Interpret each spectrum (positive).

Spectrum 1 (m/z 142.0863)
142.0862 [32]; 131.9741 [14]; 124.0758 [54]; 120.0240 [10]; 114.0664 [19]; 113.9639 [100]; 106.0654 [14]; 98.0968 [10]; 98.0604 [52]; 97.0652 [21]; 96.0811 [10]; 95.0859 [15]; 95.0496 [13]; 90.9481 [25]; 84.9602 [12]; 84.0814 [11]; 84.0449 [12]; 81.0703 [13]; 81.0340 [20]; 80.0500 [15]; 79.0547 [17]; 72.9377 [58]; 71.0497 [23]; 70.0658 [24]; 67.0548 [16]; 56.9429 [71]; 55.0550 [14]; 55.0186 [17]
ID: Mass differences fit H2O to 124.0758, 2 H2O to 106.0654, CH3NO to 97.0652, C2H5NO2 to 67.0548. Assigned ions: 124.0758 C7H10NO+, 98.0604 C5H8NO+, 97.0652 C6H9O+, 81.0340 C5H5O+, 71.0497 C4H7O+, 70.0658 C4H8N+. Composition C7H12NO2+; not identified further. (p = 0.98). Eluted at 0.6 min.

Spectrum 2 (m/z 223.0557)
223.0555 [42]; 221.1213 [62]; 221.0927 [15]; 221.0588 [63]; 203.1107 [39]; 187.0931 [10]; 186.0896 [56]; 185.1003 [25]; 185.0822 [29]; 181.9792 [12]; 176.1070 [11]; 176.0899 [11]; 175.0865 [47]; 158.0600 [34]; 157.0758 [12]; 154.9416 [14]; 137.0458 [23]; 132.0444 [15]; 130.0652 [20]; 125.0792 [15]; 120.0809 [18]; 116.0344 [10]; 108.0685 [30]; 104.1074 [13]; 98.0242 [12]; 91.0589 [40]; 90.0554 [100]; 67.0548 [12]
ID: Mass differences fit H3PO4 to 125.0792. By mass alone: 120.0809 C8H10N+, 116.0344 C4H6NO3+, 98.0242 C4H4NO2+, 90.0554 C3H8NO2+, 67.0548 C5H7+. Possible markers: 120.0809 (phenylalanine immonium). No confident formula. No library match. Eluted at 0.7 min.

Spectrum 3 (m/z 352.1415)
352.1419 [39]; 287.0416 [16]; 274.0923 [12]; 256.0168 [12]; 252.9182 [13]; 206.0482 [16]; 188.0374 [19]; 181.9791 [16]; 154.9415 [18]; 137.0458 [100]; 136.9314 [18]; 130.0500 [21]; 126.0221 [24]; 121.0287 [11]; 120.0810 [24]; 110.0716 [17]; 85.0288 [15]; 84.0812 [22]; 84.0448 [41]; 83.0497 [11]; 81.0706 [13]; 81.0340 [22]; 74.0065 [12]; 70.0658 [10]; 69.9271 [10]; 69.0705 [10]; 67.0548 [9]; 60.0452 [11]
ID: By mass alone: 130.0500 C5H8NO3+, 120.0810 C8H10N+, 110.0716 C5H8N3+, 85.0288 C4H5O2+, 84.0812 C5H10N+, 84.0448 C4H6NO+, 81.0706 C6H9+, 81.0340 C5H5O+. Possible markers: 120.0810 (phenylalanine immonium), 110.0716 (histidine immonium), 84.0812 (lysine or pipecolate immonium). No confident formula. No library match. Eluted at 0.7 min.

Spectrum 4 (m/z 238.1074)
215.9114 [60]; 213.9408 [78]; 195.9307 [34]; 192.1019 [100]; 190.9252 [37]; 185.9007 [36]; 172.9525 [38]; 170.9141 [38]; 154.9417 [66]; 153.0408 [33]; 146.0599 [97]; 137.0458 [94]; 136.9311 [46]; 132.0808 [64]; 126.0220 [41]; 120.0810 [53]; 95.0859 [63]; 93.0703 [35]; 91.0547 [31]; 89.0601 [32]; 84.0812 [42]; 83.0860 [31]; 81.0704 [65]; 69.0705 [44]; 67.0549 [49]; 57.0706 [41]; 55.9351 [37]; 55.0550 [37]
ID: Mass differences fit CH2O2 to 192.1019. Peaks explained: 192.1019 C11H14NO2+, 95.0859 C7H11+, 81.0704 C6H9+, 67.0549 C5H7+. Ion formula probably C12H16NO4+. (p = 0.83). Eluted at 0.7 min.

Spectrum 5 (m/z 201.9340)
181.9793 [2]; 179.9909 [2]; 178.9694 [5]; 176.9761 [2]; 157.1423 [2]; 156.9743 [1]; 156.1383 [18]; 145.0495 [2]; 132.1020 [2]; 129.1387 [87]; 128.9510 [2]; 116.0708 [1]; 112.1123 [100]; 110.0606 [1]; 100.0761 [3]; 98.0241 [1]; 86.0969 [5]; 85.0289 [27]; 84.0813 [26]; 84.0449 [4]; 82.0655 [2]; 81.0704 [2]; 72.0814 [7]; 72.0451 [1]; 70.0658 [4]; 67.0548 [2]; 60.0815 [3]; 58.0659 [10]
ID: No confident formula. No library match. Eluted at 0.8 min.

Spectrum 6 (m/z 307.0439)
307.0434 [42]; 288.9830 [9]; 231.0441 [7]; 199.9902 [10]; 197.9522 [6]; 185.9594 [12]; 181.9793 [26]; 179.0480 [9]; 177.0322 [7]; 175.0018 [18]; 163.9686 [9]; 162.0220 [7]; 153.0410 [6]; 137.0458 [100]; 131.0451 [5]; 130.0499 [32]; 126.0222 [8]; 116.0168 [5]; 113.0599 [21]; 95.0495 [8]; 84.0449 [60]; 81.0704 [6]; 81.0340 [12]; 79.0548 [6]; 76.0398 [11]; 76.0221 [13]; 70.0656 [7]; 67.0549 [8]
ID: Mass differences fit C5H8O4 to 175.0018. By mass alone: 130.0499 C5H8NO3+, 113.0599 C6H9O2+, 95.0495 C6H7O+, 84.0449 C4H6NO+, 81.0340 C5H5O+, 76.0398 C2H6NO2+, 70.0656 C4H8N+, 67.0549 C5H7+. Possible markers: 84.0449 (glutamate or glutamine fragment). Formula candidates: C8H12N4O7P+ 0.11. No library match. Eluted at 1.3 min.

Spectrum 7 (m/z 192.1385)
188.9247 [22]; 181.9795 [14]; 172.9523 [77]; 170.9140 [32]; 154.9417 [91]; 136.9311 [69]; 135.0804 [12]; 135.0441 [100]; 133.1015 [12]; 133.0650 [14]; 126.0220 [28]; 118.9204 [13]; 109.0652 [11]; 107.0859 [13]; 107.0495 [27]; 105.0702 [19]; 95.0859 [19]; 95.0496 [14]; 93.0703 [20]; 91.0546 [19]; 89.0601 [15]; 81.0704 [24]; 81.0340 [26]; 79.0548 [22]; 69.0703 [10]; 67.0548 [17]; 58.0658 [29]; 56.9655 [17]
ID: Mass differences fit C3H9N to 133.0650. Ion formula probably C12H18NO+. The call may need more than this one scan. Some main peaks are unassigned, so the spectrum may be mixed. Eluted at 1.5 min.

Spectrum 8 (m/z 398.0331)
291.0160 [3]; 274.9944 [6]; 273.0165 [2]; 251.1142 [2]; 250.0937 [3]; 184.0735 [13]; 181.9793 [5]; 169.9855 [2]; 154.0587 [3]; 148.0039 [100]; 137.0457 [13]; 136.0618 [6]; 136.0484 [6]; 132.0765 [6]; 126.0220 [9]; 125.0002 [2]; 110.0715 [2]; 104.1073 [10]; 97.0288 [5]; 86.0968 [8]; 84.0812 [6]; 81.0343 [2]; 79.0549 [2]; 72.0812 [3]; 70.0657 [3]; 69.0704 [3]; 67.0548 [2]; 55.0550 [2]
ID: By mass alone: 104.1073 C5H14NO+, 97.0288 C5H5O2+, 86.0968 C5H12N+, 84.0812 C5H10N+. No confident formula. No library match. Eluted at 1.6 min.

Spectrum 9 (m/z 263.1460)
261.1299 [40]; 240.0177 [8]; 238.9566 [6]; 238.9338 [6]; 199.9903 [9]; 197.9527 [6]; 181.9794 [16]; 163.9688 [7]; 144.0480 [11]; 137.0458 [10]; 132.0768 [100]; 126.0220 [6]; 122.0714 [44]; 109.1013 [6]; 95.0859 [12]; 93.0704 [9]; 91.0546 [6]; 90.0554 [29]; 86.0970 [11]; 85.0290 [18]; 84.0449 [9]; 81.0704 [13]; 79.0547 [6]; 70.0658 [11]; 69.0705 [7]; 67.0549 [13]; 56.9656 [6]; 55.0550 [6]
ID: Tentatively Creatine, CN(CC(=O)O)C(=N)N (C4H9N3O2, [2M+H]+). This ion alone may not settle the call. (p = 0.53). Eluted at 1.6 min.

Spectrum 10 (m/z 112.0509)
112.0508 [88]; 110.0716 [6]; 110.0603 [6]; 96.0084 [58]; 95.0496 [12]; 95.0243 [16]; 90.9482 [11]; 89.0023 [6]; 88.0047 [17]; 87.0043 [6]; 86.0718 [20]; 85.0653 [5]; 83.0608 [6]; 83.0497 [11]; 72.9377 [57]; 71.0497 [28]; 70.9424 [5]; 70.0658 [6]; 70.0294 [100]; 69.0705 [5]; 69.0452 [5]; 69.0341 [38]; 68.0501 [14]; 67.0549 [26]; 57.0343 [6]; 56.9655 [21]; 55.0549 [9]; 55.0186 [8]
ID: Mass differences fit NH3 to 95.0243. Fragments: 95.0243 C4H3N2O+, 70.0294 C3H4NO+, 57.0343 C3H5O+, 55.0186 C3H3O+. Ion C4H6N3O+, likely [M+H]+ of C4H5N3O; structure open. Eluted at 1.8 min.

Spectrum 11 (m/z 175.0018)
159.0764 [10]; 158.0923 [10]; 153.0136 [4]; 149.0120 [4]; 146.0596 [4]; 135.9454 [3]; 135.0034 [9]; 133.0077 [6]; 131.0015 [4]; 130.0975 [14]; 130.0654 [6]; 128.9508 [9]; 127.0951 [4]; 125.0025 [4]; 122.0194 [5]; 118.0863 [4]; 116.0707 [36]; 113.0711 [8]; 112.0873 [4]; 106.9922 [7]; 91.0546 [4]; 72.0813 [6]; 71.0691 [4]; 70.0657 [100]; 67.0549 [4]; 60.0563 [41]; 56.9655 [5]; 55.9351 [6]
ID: No confident formula. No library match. Eluted at 1.8 min.

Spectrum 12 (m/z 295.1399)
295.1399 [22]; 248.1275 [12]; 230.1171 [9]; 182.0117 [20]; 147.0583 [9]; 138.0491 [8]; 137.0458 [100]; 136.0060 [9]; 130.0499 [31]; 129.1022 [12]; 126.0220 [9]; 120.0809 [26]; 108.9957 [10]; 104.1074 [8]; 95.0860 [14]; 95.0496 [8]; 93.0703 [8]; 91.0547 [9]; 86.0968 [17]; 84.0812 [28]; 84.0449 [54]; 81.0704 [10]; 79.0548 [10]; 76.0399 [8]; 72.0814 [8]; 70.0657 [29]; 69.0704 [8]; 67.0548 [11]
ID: By mass alone: 130.0499 C5H8NO3+, 120.0809 C8H10N+, 95.0860 C7H11+, 86.0968 C5H12N+, 84.0812 C5H10N+, 84.0449 C4H6NO+, 70.0657 C4H8N+, 67.0548 C5H7+. Possible markers: 120.0809 (phenylalanine immonium), 84.0812 (lysine or pipecolate immonium), 84.0449 (glutamate or glutamine fragment). Formula candidates: C13H19N4O4+ 0.34. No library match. Eluted at 2.0 min.

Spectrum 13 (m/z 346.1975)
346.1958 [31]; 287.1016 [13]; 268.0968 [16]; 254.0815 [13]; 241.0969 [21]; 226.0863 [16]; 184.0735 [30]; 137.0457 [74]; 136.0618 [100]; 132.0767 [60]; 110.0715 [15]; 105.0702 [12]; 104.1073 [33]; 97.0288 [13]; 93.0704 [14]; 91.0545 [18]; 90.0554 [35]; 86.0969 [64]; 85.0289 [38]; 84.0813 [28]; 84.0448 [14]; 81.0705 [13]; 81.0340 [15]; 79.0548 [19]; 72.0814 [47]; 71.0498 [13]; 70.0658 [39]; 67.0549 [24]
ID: By mass alone: 104.1073 C5H14NO+, 90.0554 C3H8NO2+, 86.0969 C5H12N+, 85.0289 C4H5O2+, 84.0813 C5H10N+, 72.0814 C4H10N+, 70.0658 C4H8N+, 67.0549 C5H7+. Possible markers: 104.1073 (choline), 84.0813 (lysine or pipecolate immonium), 70.0658 (proline immonium). No confident formula. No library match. Eluted at 2.2 min.

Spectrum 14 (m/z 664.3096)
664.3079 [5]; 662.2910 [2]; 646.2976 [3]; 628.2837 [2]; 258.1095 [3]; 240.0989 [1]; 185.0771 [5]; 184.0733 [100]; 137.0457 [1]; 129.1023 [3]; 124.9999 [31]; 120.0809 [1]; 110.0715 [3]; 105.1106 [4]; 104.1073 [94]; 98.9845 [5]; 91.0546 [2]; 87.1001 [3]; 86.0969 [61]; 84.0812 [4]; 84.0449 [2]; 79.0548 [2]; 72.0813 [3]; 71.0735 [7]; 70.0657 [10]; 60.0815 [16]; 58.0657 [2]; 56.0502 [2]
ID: By mass alone: 104.1073 C5H14NO+, 86.0969 C5H12N+, 70.0657 C4H8N+, 60.0815 C3H10N+. Possible markers: 104.1073 (choline). No confident formula. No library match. Eluted at 2.2 min.

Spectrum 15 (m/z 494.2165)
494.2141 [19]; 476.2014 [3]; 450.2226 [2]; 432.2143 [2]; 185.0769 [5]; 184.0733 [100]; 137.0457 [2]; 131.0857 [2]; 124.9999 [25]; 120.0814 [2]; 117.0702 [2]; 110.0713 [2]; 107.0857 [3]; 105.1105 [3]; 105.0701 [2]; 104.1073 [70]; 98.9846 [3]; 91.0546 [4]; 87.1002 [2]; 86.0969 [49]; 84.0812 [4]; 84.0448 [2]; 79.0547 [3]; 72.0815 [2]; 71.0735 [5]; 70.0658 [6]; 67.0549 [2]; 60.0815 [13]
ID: By mass alone: 104.1073 C5H14NO+, 86.0969 C5H12N+, 70.0658 C4H8N+, 60.0815 C3H10N+. Possible markers: 104.1073 (choline). No confident formula. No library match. Eluted at 2.2 min.

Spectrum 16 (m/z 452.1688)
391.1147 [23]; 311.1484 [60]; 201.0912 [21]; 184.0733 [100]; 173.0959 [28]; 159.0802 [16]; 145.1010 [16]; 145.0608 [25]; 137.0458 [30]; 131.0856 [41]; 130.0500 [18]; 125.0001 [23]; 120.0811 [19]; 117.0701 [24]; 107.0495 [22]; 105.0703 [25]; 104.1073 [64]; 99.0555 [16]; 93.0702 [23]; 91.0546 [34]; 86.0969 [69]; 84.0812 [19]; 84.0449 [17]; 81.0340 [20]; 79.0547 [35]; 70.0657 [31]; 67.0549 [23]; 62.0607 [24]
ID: By mass alone: 145.0608 C5H9N2O3+, 131.0856 C10H11+, 105.0703 C8H9+, 104.1073 C5H14NO+, 91.0546 C7H7+, 86.0969 C5H12N+, 79.0547 C6H7+, 70.0657 C4H8N+. Possible markers: 104.1073 (choline), 91.0546 (benzyl or tropylium), 70.0657 (proline immonium). Formula candidates: C23H27NNaO7+ 0.09. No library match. Eluted at 2.2 min.

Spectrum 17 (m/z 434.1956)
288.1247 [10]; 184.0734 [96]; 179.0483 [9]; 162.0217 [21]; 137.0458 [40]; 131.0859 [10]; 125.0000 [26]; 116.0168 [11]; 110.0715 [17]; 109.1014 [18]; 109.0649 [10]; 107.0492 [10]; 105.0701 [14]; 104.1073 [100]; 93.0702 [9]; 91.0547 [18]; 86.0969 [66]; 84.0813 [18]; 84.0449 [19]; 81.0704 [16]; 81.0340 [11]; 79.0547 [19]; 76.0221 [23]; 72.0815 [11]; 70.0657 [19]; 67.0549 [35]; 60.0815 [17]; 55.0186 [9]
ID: By mass alone: 109.1014 C8H13+, 104.1073 C5H14NO+, 86.0969 C5H12N+, 84.0813 C5H10N+, 84.0449 C4H6NO+, 79.0547 C6H7+, 70.0657 C4H8N+, 67.0549 C5H7+. Possible markers: 104.1073 (choline), 84.0813 (lysine or pipecolate immonium), 84.0449 (glutamate or glutamine fragment). No confident formula. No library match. Eluted at 2.3 min.

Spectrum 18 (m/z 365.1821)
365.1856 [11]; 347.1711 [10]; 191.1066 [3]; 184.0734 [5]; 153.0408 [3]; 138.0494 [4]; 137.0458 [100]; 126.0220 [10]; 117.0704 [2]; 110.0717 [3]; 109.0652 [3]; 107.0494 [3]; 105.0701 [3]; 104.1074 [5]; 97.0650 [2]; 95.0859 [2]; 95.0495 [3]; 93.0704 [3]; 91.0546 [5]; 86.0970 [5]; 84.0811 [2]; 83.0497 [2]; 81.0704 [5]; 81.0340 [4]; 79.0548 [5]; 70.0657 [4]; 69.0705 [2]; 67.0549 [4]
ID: By mass alone: 104.1074 C5H14NO+, 79.0548 C6H7+. Formula candidates: C17H25N4O5+ 0.25. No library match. Eluted at 2.3 min.

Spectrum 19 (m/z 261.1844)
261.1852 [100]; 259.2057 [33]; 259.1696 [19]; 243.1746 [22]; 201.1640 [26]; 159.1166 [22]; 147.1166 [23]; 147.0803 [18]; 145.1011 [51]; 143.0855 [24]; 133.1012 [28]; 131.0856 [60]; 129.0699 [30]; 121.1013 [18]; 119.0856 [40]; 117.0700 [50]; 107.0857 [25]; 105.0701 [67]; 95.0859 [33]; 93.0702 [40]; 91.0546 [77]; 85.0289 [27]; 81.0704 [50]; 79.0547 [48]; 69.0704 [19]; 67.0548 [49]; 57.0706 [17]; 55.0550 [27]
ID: Mass differences fit H2O to 243.1746, C2H4O2 to 201.1640. Fragments: 105.0701 C8H9+, 91.0546 C7H7+. A weak lead: FA 17:4;O, C17H26O3, [M+H-H2O]+. (p = 0.51). Eluted at 2.7 min.

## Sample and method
Organism or sample type: Mus musculus
Acquired on: Q Exactive
Preparation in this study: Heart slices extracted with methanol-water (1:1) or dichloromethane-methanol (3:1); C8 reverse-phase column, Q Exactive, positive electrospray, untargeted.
Sample metadata: method: C8 column, positive mode, Q Exactive; extract: dichloromethane-methanol (3:1); material: heart slices
Project: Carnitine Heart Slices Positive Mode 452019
